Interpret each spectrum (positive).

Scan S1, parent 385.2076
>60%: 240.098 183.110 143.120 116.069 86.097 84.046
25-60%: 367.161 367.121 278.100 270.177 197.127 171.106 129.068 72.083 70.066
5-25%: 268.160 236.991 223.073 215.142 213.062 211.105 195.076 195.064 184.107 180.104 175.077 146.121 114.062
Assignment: By mass alone: 86.097 C5H12N+, 70.066 C4H8N+. Often a marker: 86.097 (leucine or isoleucine immonium), 70.066 (proline immonium); isomers are possible. RT 10.7 min.

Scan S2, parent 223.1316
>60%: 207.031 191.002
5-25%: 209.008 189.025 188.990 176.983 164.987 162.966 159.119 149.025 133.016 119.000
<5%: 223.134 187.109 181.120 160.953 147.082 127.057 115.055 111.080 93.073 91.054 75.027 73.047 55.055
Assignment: Tentative composition C13H19O3+. This spectrum alone may not be enough to confirm it. Some main peaks are unassigned, so the spectrum may be mixed. RT 10.7 min.

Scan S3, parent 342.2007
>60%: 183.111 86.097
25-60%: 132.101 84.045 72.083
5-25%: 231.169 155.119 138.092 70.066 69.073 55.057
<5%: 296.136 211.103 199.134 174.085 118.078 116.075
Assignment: C16H28N3O5+; most likely C16H27N3O5 as [M+H]+. No structure assigned. Class: Carboxylic acids and derivatives. RT 10.7 min.
Possible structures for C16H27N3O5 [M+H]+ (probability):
- CC(C)CC(NC(=O)C(NC(=O)C1CCC(=O)N1)C(C)C)C(=O)O (in silico) (0.09)
- CCC(C)C(NC(=O)C(NC(=O)C1CCC(=O)N1)C(C)C)C(=O)O (in silico) (0.04)
- other (0.87)
Assigned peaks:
- 231.169 = C11H23N2O3+ (loss of C5H5NO2)
- 155.119 = C8H15N2O+ (loss of C8H13NO4)
- 138.092 = C8H12NO+
- 132.101 = C6H14NO2+
- 86.097 = C5H12N+
- 84.045 = C4H6NO+
- 70.066 = C4H8N+

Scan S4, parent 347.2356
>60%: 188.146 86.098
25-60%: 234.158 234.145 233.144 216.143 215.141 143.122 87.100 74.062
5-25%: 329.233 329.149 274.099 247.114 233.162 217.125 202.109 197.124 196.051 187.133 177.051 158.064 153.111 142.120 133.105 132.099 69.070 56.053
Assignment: By mass alone: 69.070 C5H9+. RT 10.7 min.

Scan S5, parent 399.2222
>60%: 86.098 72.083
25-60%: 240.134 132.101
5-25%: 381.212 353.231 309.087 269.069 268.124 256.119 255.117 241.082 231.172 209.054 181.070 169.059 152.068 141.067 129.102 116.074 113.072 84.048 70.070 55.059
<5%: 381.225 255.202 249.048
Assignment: C18H31N4O6+; most likely C18H30N4O6 as [M+H]+. No structure assigned. RT 10.7 min.

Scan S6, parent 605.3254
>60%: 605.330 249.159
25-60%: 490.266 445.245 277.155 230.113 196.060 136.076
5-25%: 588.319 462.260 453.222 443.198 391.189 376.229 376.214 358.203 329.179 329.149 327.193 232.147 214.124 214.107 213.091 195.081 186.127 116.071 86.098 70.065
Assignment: Tentative composition C29H45N6O8+. RT 10.7 min.
Assigned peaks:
- 605.330 = C29H45N6O8+ (precursor)
- 490.266 = C24H36N5O6+ (loss of C5H9NO2)
- 462.260 = C24H36N3O6+ (loss of C5H9N3O2)
- 453.222 = C22H33N2O8+ (loss of C7H12N4)
- 445.245 = C23H33N4O5+ (loss of C6H12N2O3)
- 443.198 = C27H27N2O4+ (loss of C2H18N4O4)
- 391.189 = C20H27N2O6+
- 376.229 = C25H30NO2+
- 376.214 = C21H30NO5+
- 358.203 = C21H28NO4+
- 277.155 = C15H21N2O3+
- 249.159 = C14H21N2O2+
- 230.113 = C9H16N3O4+
- 214.124 = C14H16NO+
- 213.091 = C14H13O2+
- 196.060 = C9H10NO4+
- 195.081 = C14H11O+
- 186.127 = C13H16N+
- 136.076 = C8H10NO+
- 116.071 = C5H10NO2+
- 70.065 = C4H8N+

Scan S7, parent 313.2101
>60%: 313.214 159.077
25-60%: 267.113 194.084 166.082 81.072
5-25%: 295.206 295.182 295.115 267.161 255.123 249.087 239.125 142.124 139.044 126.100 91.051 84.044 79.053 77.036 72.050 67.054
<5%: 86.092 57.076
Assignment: By mass alone: 142.124 C8H16NO+, 84.044 C4H6NO+, 67.054 C5H7+. RT 10.8 min.

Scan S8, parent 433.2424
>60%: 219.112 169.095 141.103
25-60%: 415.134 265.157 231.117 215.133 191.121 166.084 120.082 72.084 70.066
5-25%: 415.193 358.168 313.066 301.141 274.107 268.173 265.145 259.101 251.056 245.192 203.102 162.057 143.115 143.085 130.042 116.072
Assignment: Tentative composition C22H33N4O5+. RT 10.8 min.
Assigned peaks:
- 358.168 = C20H24NO5+ (loss of C2H9N3)
- 301.141 = C16H19N3O3+•
- 274.107 = C15H16NO4+ (loss of C7H17N3O)
- 265.157 = C17H19N3+•
- 265.145 = C15H21O4+ (loss of C7H12N4O)
- 245.192 = C17H25O+ (loss of C5H8N4O4)
- 231.117 = C18H15+
- 219.112 = C12H15N2O2+
- 203.102 = C8H15N2O4+
- 143.085 = C11H11+
- 141.103 = C7H13N2O+
- 130.042 = C9H6O+•
- 120.082 = C8H10N+

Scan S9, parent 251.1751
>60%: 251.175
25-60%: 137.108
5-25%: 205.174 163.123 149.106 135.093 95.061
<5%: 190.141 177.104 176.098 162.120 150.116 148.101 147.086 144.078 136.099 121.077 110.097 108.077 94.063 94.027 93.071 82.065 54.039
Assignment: C14H23N2O2+; most likely C14H22N2O2 as [M+H]+. No structure assigned. RT 10.8 min.
Assigned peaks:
- 251.175 = C14H23N2O2+ (precursor)
- 163.123 = C10H15N2+ (loss of C4H8O2)
- 137.108 = C8H13N2+ (loss of C6H10O2)
- 136.099 = C8H12N2+•
- 110.097 = C7H12N+ (loss of C7H11NO2)
- 95.061 = C5H7N2+ (loss of C9H16O2)
- 93.071 = C7H9+ (loss of C7H14N2O2)
- 82.065 = C5H8N+ (loss of C9H15NO2)

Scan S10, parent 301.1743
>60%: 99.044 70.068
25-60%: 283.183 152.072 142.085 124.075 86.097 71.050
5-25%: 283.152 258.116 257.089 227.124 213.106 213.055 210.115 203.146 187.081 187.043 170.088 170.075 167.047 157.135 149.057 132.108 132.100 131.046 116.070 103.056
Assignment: Tentative composition C14H25N2O5+. This spectrum alone may not be enough to confirm it. RT 10.8 min.
Assigned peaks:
- 152.072 = C8H10NO2+ (loss of C6H15NO3)
- 142.085 = C7H12NO2+ (loss of C7H13NO3)
- 131.046 = C4H7N2O3+ (loss of C10H18O2)
- 124.075 = C7H10NO+ (loss of C7H15NO4)
- 116.070 = C5H10NO2+ (loss of C9H15NO3)
- 99.044 = C5H7O2+
- 86.097 = C5H12N+
- 71.050 = C4H7O+

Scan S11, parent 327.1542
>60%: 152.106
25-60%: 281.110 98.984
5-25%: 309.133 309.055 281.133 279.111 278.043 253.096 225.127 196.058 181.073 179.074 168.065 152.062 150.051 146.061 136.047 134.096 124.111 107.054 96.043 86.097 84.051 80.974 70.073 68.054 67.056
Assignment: By mass alone: 86.097 C5H12N+. RT 10.8 min.

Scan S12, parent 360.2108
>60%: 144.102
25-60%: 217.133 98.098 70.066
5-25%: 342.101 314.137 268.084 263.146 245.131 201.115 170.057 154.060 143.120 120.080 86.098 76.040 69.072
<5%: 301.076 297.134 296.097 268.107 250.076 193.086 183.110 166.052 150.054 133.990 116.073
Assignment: Tentative composition C16H30N3O6+. This ion alone may not settle the call. RT 10.8 min.
Assigned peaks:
- 217.133 = C13H17N2O+ (loss of C3H13NO5)
- 193.086 = C11H13O3+ (loss of C5H17N3O3)
- 170.057 = C6H8N3O3+ (loss of C10H22O3)
- 150.054 = C8H8NO2+
- 144.102 = C7H14NO2+
- 120.080 = C8H10N+
- 98.098 = C6H12N+
- 76.040 = C2H6NO2+

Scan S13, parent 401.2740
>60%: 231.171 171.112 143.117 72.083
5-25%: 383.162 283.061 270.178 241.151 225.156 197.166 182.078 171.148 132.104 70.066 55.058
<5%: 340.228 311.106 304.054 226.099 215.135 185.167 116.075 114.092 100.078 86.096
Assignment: C19H37N4O5+; most likely C19H36N4O5 as [M+H]+. No structure assigned. RT 10.8 min.
Possible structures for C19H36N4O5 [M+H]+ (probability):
- CC(C)CC(NC(=O)C(NC(=O)C(C)NC(=O)C(N)C(C)C)C(C)C)C(=O)O (in silico) (0.14)
- CCC(C)C(NC(=O)C(NC(=O)C(C)NC(=O)C(N)C(C)C)C(C)C)C(=O)O (0.11)
- other (0.75)
Assigned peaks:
- 241.151 = C7H21N4O5+ (loss of C12H16)
- 231.171 = C11H23N2O3+ (loss of C8H14N2O2)
- 225.156 = C7H21N4O4+ (loss of C12H16O)
- 197.166 = C11H21N2O+
- 182.078 = C4H12N3O5+
- 171.112 = C8H15N2O2+
- 143.117 = C7H15N2O+
- 86.096 = C5H12N+
- 70.066 = C4H8N+

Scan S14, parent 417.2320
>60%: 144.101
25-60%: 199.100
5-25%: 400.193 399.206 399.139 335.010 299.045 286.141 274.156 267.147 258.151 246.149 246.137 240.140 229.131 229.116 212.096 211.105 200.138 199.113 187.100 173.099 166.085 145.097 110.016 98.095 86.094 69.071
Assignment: Tentative composition C18H33N4O7+. This ion alone may not settle the call. RT 10.8 min.
Assigned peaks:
- 286.141 = C12H20N3O5+ (loss of C6H13NO2)
- 274.156 = C15H20N3O2+ (loss of C3H13NO5)
- 258.151 = C16H20NO2+ (loss of C2H13N3O5)
- 246.149 = C15H20NO2+ (loss of C3H13N3O5)
- 240.140 = C16H18NO+ (loss of C2H15N3O6)
- 229.116 = C5H17N4O6+ (loss of C13H16O)
- 212.096 = C13H12N2O+•
- 199.113 = C14H15O+
- 199.100 = C13H13NO+•
- 187.100 = C12H13NO+•
- 145.097 = C6H13N2O2+
- 144.101 = C7H14NO2+

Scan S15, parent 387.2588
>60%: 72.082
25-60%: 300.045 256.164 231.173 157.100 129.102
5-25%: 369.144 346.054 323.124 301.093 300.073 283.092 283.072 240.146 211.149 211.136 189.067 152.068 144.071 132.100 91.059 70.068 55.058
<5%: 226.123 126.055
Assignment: The ion is C18H35N4O5+. This scan alone may not settle the call. RT 10.8 min.

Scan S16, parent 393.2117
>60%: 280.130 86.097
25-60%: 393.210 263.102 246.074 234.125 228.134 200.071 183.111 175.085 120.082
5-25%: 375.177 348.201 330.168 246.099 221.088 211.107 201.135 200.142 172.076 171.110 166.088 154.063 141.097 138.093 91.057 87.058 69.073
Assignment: Tentatively Leu-Asn-Phe, CC(C)CC(N)C(=O)NC(CC(N)=O)C(=O)NC(Cc1ccccc1)C(=O)O or a related isomer (C19H28N4O5, [M+H]+). Class: Polypeptides. RT 10.8 min.
Possible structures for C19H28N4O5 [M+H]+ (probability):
- Leu-Asn-Phe, CC(C)CC(N)C(=O)NC(CC(N)=O)C(=O)NC(Cc1ccccc1)C(=O)O (0.30)
- Ile-Asn-Phe, CCC(C)C(N)C(=O)NC(CC(N)=O)C(=O)NC(Cc1ccccc1)C(=O)O (0.10)
- other (0.60)
Assigned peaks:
- 393.210 = C19H29N4O5+ (precursor)
- 375.177 = C19H25N3O5+•
- 280.130 = C13H18N3O4+ (loss of C6H11NO)
- 263.102 = C13H15N2O4+ (loss of C6H14N2O)
- 246.099 = C13H14N2O3+•
- 246.074 = C11H10N4O3+•
- 234.125 = C12H16N3O2+ (loss of C7H13NO3)
- 228.134 = C10H18N3O3+ (loss of C9H11NO2)
- 221.088 = C6H13N4O5+ (loss of C13H16)
- 211.107 = C10H15N2O3+ (loss of C9H14N2O2)
- 201.135 = C8H17N4O2+ (loss of C11H12O3)
- 200.142 = C14H18N+ (loss of C5H11N3O5)
- 200.071 = C12H10NO2+ (loss of C7H19N3O3)
- 172.076 = C11H10NO+
- 154.063 = C8H10O3+•
- 138.093 = C8H12NO+
- 120.082 = C8H10N+
- 86.097 = C5H12N+

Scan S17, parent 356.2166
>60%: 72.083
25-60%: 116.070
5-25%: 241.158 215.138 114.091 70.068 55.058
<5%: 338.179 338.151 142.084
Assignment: Tentative composition C17H30N3O5+. This ion alone may not settle the call. Some main peaks are unassigned, so the spectrum may be mixed. RT 10.8 min.

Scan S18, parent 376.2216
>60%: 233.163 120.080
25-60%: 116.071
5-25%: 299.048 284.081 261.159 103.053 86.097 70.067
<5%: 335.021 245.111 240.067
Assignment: Tentatively Leu-Phe-Pro, CC(C)CC(N)C(=O)NC(Cc1ccccc1)C(=O)N1CCCC1C(=O)O or a related isomer (C20H29N3O4, [M+H]+). RT 10.8 min.
Possible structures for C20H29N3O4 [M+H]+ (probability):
- Leu-Phe-Pro, CC(C)CC(N)C(=O)NC(Cc1ccccc1)C(=O)N1CCCC1C(=O)O (0.22)
- Ile-Phe-Pro, CCC(C)C(N)C(=O)NC(Cc1ccccc1)C(=O)N1CCCC1C(=O)O (0.09)
- Phe-Leu-Pro, CC(C)CC(NC(=O)C(N)Cc1ccccc1)C(=O)N1CCCC1C(=O)O (0.04)
- Phe-Ile-Pro, CCC(C)C(NC(=O)C(N)Cc1ccccc1)C(=O)N1CCCC1C(=O)O (0.04)
- other (0.61)
Assigned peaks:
- 261.159 = C15H21N2O2+ (loss of C5H9NO2)
- 233.163 = C14H21N2O+ (loss of C6H9NO3)
- 120.080 = C8H10N+
- 116.071 = C5H10NO2+
- 86.097 = C5H12N+

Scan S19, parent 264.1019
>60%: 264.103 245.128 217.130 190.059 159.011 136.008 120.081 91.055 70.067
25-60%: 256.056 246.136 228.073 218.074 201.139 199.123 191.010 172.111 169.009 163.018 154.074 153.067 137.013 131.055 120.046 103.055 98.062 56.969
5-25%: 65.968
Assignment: By mass alone: 120.081 C8H10N+, 103.055 C8H7+, 91.055 C7H7+. Often a marker: 120.081 (phenylalanine immonium), 91.055 (benzyl or tropylium); isomers are possible. RT 10.8 min.

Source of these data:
Source given for the study: vinegar
Instrument: Agilent 5977B,  TripleTOF5600
This injection: material: commercial vinegar
Title: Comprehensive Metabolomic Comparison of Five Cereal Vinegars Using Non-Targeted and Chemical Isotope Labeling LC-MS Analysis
